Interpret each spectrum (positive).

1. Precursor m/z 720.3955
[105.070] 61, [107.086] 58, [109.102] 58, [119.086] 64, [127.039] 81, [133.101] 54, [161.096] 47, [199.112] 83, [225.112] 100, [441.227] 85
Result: Ion formula probably C38H58NO12+. Confidence 0.57. CE 27.5.

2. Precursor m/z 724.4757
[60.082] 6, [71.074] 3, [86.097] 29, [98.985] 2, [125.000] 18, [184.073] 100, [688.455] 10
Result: Mass differences fit 2 H2O to 688.455. Low-mass fragments fit 86.097 C5H12N+. Tentative formulas, best first: C36H71NO11P+ (92% of fragment height). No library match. CE 27.5.

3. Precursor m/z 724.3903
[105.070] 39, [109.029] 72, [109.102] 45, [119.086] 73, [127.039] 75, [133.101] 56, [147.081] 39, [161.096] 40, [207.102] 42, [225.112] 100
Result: C37H58NO13+; most likely C37H54O13 as [M+NH4]+. No structure assigned. Confidence 0.71. CE 27.5.

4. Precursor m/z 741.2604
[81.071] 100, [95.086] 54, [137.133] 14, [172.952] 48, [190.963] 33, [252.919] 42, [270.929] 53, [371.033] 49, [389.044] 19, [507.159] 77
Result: Ion formula probably C34H45O18+. Confidence 0.57. CE 27.5.

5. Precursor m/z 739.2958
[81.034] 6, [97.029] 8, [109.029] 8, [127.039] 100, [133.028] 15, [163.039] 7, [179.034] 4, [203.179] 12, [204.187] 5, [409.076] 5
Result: Low-mass fragments fit 127.039 C6H7O3+, 109.029 C6H5O2+, 97.029 C5H5O2+, 81.034 C5H5O+. Tentative formulas, best first: C39H47O14+ (96% of fragment height). Top candidate: [M+H]+ of C39H46O14. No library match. CE 27.5.

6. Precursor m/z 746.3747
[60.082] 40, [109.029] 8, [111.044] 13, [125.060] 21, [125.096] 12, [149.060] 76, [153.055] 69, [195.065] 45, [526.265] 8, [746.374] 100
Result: Ion formula probably C39H56NO13+. Confidence 0.61. CE 27.5.
Chance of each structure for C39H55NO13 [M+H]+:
- CC(C)C1(O)CCC2(CO1)C1CCC3=C4C(CC3)C(C(=O)OCC3OC(OC5OC=C(C(=O)O)C6CC=C(CO)C56)C(O)C(O)C3O)CC42CN(C)C1 0.08
- CCC1(O)CCC2(CO1)C1CCC3=C4C(CC3)C(C(=O)OCC3OC(OC5OC=C(C(=O)OC)C6CC=C(CO)C56)C(O)C(O)C3O)CC42CN(C)C1 0.04
- something else 0.88

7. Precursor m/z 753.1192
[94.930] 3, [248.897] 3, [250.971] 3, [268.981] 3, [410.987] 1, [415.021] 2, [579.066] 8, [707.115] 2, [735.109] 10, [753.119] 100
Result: Mass differences fit H2O to 735.109, CH2O2 to 707.115. Formula: undetermined. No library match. CE 27.5.

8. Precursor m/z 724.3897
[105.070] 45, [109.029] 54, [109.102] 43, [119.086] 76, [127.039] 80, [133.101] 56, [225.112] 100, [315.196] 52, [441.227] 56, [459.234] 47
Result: Ion formula probably C37H58NO13+. Confidence 0.78. CE 27.5.

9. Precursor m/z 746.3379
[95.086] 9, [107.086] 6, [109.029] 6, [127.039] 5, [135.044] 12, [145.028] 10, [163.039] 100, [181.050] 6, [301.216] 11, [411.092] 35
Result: Ion formula probably C38H52NO14+. Confidence 0.59. CE 27.5.

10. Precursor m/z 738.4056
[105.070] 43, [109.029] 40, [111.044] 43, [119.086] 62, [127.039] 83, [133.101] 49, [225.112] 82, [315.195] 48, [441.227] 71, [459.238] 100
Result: Ion formula probably C38H60NO13+. Confidence 0.80. CE 27.5.

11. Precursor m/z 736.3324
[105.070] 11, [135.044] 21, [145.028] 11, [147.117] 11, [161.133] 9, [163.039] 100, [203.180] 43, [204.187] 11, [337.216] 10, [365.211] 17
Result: Low-mass fragments fit 161.133 C12H17+, 147.117 C11H15+, 105.070 C8H9+. Tentative formulas, best first: C40H50NO12+ (100% of fragment height). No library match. CE 27.5.

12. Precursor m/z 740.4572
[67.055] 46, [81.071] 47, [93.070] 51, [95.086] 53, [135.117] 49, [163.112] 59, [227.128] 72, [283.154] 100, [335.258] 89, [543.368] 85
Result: Ion formula probably C39H66NO12+. Confidence 0.64. CE 27.5.

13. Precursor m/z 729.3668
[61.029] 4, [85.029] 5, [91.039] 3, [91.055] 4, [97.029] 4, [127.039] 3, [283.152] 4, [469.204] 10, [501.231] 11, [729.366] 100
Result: Low-mass fragments fit 127.039 C6H7O3+, 97.029 C5H5O2+, 91.055 C7H7+, 91.039 C3H7O3+, 85.029 C4H5O2+. Tentative formulas, best first: C34H58NaO15+ (87% of fragment height). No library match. CE 27.5.

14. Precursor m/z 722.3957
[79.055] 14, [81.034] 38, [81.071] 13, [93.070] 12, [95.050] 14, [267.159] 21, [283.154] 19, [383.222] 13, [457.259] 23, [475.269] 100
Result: Ion formula probably C34H60NO15+. Confidence 0.63. CE 27.5.

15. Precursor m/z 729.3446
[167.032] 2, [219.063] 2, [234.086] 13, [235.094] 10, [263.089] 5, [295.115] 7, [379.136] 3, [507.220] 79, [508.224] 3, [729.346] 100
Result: Tentative formulas, best first: C37H54NaO13+ (95% of fragment height). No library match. CE 27.5.

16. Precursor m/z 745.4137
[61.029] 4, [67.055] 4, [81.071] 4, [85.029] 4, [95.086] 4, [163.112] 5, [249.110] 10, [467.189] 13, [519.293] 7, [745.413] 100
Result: C39H62NaO12+; most likely C39H62O12 as [M+Na]+. No structure assigned. Confidence 0.78. CE 27.5.

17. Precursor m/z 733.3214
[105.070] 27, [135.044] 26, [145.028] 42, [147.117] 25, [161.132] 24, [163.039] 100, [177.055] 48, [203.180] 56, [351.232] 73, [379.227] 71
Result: Low-mass fragments fit 161.132 C12H17+, 147.117 C11H15+, 105.070 C8H9+. Tentative formulas, best first: C41H49O12+ (100% of fragment height). Top candidate: [M+H]+ of C41H48O12. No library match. CE 27.5.

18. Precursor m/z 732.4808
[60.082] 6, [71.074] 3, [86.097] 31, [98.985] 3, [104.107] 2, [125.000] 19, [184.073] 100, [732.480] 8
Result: Low-mass fragments fit 86.097 C5H12N+. Tentative formulas, best first: C38H71NO10P+ (91% of fragment height). Top candidate: [M+H]+ of C38H70NO10P. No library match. CE 27.5.

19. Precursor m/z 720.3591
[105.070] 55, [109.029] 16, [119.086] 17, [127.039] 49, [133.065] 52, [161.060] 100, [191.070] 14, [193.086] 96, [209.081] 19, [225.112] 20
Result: C37H54NO13+; most likely C37H50O13 as [M+NH4]+. No structure assigned. Confidence 0.84. CE 27.5.

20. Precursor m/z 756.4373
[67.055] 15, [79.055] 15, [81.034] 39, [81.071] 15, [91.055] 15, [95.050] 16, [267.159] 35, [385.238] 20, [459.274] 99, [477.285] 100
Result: Low-mass fragments fit 95.050 C6H7O+, 91.055 C7H7+, 81.071 C6H9+, 81.034 C5H5O+, 79.055 C6H7+. Formula: undetermined. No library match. CE 27.5.

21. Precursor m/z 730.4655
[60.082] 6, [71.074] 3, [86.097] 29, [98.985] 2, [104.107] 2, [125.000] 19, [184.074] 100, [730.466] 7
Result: Likely the lipid PC 30:4;O2 (C38H69NO10P, [M]+). Confidence 0.86. CE 27.5.

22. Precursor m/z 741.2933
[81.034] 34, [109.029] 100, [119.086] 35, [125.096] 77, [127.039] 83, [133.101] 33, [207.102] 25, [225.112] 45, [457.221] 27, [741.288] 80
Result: Low-mass fragments fit 127.039 C6H7O3+, 125.096 C8H13O+, 119.086 C9H11+, 109.029 C6H5O2+, 81.034 C5H5O+. Tentative formulas, best first: C33H50NaO17+ (100% of fragment height). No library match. CE 27.5.

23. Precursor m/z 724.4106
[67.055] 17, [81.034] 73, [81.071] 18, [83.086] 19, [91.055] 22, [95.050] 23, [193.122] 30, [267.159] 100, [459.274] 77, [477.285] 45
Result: Low-mass fragments fit 95.050 C6H7O+, 91.055 C7H7+, 83.086 C6H11+, 81.071 C6H9+, 81.034 C5H5O+. Formula: undetermined. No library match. CE 27.5.

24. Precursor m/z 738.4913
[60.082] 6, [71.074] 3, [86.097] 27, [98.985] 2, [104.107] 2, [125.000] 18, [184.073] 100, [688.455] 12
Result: Low-mass fragments fit 86.097 C5H12N+. Tentative formulas, best first: C37H73NO11P+ (92% of fragment height). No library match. CE 27.5.

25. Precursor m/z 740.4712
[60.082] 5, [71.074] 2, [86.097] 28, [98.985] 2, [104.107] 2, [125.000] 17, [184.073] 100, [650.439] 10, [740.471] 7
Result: Low-mass fragments fit 86.097 C5H12N+. Tentative formulas, best first: C36H71NO12P+ (84% of fragment height); C41H67NNaO9+ (84% of fragment height). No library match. CE 27.5.

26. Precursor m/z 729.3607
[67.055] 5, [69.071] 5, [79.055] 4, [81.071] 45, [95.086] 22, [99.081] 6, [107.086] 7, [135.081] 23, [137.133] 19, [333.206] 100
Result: Low-mass fragments fit 137.133 C10H17+, 135.081 C9H11O+, 107.086 C8H11+, 95.086 C7H11+, 81.071 C6H9+. Formula: undetermined. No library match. CE 27.5.

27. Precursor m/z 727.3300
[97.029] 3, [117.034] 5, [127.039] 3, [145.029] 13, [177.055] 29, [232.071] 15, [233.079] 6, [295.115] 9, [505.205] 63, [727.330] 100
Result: Tentative formulas, best first: C37H52NaO13+ (92% of fragment height). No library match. CE 27.5.

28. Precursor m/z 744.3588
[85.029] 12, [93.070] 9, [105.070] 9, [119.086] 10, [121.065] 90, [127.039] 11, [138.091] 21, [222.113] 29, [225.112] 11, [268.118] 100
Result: Ion formula probably C39H54NO13+. Confidence 0.61. CE 27.5.

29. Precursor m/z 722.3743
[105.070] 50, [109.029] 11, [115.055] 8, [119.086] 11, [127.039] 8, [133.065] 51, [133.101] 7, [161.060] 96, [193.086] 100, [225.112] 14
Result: C37H56NO13+; most likely C37H52O13 as [M+NH4]+. No structure assigned. Confidence 0.78. CE 27.5.

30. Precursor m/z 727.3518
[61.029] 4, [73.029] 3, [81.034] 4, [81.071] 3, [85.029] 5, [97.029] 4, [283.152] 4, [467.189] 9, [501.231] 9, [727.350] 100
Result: Low-mass fragments fit 97.029 C5H5O2+, 85.029 C4H5O2+, 81.071 C6H9+, 81.034 C5H5O+, 73.029 C3H5O2+. Tentative formulas, best first: C34H56NaO15+ (87% of fragment height). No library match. CE 27.5.

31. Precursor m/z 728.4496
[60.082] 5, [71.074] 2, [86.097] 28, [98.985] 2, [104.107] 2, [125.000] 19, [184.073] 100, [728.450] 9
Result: Tentatively the lipid PS 32:4 (C38H66NO10P, [M+H]+). Confidence 0.67. CE 27.5.

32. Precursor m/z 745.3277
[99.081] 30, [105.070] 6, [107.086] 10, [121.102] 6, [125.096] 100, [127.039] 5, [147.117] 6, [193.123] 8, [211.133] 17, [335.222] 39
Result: Ion formula probably C35H53O17+. Confidence 0.57. CE 27.5.

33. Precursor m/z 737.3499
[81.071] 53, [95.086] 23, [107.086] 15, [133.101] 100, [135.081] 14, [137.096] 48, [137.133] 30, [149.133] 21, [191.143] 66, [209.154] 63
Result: Low-mass fragments fit 137.133 C10H17+, 137.096 C9H13O+, 133.101 C10H13+, 95.086 C7H11+, 81.071 C6H9+. Tentative formulas, best first: C39H54NaO12+ (97% of fragment height). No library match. CE 27.5.

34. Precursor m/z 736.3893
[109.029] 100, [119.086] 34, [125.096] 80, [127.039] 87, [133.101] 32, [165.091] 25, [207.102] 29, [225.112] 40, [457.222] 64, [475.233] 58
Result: Low-mass fragments fit 133.101 C10H13+, 127.039 C6H7O3+, 125.096 C8H13O+, 119.086 C9H11+, 109.029 C6H5O2+. Tentative formulas, best first: C38H58NO13+ (100% of fragment height); C31H63NO16P+ (100% of fragment height). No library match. CE 27.5.

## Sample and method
Species named by the depositors: Solidago canadensis
Instrument: Q Exactive
Study: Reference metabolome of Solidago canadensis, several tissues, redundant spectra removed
